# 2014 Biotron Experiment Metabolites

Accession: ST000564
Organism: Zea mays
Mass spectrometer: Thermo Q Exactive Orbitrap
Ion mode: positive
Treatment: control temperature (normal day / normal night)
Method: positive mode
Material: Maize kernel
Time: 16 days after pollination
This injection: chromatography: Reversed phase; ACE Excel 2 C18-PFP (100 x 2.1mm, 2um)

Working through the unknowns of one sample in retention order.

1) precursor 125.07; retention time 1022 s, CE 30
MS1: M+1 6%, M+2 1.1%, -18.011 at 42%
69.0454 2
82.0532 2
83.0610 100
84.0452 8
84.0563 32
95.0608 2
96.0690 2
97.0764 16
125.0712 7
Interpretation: Fragments with one fitting formula: 97.0764 C5H9N2+, 84.0452 C4H6NO+, 83.0610 C4H7N2+.

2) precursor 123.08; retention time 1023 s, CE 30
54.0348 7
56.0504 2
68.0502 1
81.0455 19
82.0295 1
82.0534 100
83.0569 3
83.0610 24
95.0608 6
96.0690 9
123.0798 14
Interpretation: Fragments with one fitting formula: 95.0608 C5H7N2+, 83.0610 C4H7N2+, 81.0455 C4H5N2+, 54.0348 C3H4N+.

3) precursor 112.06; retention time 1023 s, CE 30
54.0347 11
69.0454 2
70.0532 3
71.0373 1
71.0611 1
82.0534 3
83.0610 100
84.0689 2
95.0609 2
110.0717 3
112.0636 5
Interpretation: Unknown.

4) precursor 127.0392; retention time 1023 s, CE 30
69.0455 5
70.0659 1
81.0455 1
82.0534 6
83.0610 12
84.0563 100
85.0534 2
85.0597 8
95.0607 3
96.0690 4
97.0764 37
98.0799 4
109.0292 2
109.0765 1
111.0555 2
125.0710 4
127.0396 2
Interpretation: No annotation. The spectrum may be mixed.

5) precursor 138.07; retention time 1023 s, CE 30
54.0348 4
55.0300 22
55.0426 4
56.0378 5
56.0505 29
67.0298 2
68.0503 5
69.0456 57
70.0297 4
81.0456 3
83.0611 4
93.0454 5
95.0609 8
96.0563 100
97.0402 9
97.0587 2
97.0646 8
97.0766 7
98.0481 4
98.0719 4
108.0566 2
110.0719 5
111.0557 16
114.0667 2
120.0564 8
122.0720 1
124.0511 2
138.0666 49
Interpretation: No confident match or formula.

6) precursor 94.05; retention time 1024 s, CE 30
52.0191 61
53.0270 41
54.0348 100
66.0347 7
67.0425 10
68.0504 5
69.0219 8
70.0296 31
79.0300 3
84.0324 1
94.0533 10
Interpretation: Unassigned.

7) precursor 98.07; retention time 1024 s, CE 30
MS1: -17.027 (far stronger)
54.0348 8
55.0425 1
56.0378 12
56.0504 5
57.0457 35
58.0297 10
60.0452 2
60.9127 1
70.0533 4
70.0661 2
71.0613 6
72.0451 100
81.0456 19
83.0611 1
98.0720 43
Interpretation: No annotation.

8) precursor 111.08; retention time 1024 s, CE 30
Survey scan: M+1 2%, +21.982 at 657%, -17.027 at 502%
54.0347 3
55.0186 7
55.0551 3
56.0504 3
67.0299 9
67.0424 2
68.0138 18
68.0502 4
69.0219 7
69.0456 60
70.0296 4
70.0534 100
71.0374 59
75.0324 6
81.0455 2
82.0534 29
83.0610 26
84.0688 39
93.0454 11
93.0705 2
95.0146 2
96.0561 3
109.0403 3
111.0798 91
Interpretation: Fragments with one fitting formula: 83.0610 C4H7N2+, 69.0456 C3H5N2+, 67.0299 C3H3N2+, 55.0186 C3H3O+.
